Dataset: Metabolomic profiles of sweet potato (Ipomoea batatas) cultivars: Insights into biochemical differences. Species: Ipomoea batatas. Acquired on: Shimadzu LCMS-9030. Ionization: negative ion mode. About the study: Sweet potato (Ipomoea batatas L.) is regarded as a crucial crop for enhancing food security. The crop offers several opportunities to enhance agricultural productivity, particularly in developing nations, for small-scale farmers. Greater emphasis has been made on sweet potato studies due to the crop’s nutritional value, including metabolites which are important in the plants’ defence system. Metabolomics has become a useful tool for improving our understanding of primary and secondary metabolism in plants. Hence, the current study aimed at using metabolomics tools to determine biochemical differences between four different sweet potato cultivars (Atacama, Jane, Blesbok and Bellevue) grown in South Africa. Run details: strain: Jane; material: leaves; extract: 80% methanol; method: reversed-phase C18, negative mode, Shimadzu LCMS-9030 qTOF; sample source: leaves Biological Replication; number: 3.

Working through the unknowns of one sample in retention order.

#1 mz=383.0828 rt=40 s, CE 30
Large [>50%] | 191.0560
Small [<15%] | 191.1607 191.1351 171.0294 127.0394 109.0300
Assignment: Candidate ion formulas, none certain: C13H19O13- 0.89. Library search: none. The spectrum may be mixed.

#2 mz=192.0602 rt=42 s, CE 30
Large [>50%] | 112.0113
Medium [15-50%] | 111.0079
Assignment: Ion formula C7H11O6-; adduct and structure open. The selected precursor is its M+1 isotope peak. The spectrum may be mixed.

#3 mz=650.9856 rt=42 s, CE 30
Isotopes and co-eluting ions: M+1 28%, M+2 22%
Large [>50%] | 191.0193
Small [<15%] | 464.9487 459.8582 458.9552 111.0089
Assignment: Low-mass fragments fit 111.0089 C5H3O3-. Candidate ion formulas, none certain: C14H21O25P2- 0.53. Top candidate: [M-H]- of C14H22O25P2. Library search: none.

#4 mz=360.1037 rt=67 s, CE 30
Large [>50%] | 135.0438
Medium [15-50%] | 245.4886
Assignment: Ion formula probably C15H19O10-. The selected precursor is its M+1 isotope peak.

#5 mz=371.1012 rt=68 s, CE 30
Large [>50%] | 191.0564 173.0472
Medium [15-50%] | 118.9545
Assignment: Ion formula C16H19O10-; adduct and structure open. A better scan would help confirm this.

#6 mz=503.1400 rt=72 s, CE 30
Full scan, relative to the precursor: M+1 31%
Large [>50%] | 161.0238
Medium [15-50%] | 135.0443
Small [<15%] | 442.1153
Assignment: Ion formula probably C21H27O14-. A better scan would help confirm this.
Candidates, with the chance of each: O=C(C=Cc1ccc(O)c(O)c1)OC1C(OC2(CO)OC(CO)C(O)C2O)OC(CO)C(O)C1O as [M-H]- 0.28 | CC(=O)OCC(COC(=O)C=Cc1ccc(O)c(O)c1)OC1OC(CO)C(O)C(O)C1O as [M+HCOO]- 0.10 | O=C(C=Cc1ccc(O)c(O)c1)OCC1OC(OC2C(O)OC(CO)C(O)C2O)C(O)C(O)C1O as [M-H]- 0.04 | none of these 0.58
Annotated peaks: 135.0443 C8H7O2- | 161.0238 C9H5O3-

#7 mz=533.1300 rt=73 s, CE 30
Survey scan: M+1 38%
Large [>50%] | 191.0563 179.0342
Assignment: Ion C25H25O13-, likely [M-H]- of C25H26O13; structure open. Class: Organooxygen compounds.
Annotated peaks: 179.0342 C9H7O4- | 191.0563 C7H11O6-

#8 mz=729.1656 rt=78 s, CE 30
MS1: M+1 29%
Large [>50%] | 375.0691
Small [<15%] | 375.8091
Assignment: Ion formula C32H34NaO18-; adduct and structure open. Another ion of the same compound would help confirm this.
Annotated peaks: 375.0691 C16H16NaO9-

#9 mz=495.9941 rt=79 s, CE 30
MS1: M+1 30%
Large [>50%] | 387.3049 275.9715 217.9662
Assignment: Likely inorganic or metal-containing ion. A better scan would help confirm this.

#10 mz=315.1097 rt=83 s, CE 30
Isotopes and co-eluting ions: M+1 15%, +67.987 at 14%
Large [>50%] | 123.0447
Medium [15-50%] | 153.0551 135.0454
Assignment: Tentatively Cimidahurinine, OCCc1ccc(O)c(OC2OC(CO)C(O)C(O)C2O)c1 or a related isomer (C14H20O8, [M-H]-). Class: Organooxygen compounds.
Candidates for C14H20O8 [M-H]-, with the chance of each: 2-Hydroxy-4-(2-hydroxyethyl)phenyl-beta-D-glucopyranoside, OCCc1ccc(OC2OC(CO)C(O)C(O)C2O)c(O)c1 0.10 | Cimidahurinine, OCCc1ccc(O)c(OC2OC(CO)C(O)C(O)C2O)c1 0.05 | none of these 0.85
Annotated peaks: 123.0447 C7H7O2- | 135.0454 C8H7O2- | 153.0551 C8H9O3-

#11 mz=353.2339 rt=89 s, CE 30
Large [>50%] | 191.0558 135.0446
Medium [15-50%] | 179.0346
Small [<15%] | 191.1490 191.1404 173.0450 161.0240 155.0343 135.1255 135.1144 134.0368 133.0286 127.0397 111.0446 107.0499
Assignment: Ion formula C20H33O5-; adduct and structure open. The spectrum may be mixed.
Candidates for C20H34O5 [M-H]-, with the chance of each: CC1CCC2(CO)C(C(=O)O)=CCCC2C1(C)CCC(CO)CCO 0.16 | none of these 0.84
Annotated peaks: 135.0446 C8H7O2- | 161.0240 C9H5O3- | 179.0346 C9H7O4-

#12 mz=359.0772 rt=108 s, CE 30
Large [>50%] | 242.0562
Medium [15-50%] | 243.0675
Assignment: Ion formula C18H15O8-; adduct and structure open. A better scan would help confirm this.

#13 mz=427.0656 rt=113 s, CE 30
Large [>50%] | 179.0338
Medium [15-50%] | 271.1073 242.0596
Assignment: Ion formula probably C19H16NaO10-. Another ion of the same compound would help confirm this.
Annotated peaks: 179.0338 C9H7O4-

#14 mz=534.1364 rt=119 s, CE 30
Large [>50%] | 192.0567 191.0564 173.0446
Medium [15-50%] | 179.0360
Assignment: Ion C25H25O13-, likely [M-H]- of C25H26O13; structure open. Class: Organooxygen compounds. The selected precursor is its M+1 isotope peak.

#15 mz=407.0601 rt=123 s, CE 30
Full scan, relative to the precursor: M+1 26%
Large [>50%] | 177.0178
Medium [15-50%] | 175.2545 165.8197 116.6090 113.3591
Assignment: Ion formula C16H16NaO11-; adduct and structure open. Another ion of the same compound would help confirm this. Much of the strong signal is not assigned to this ion.
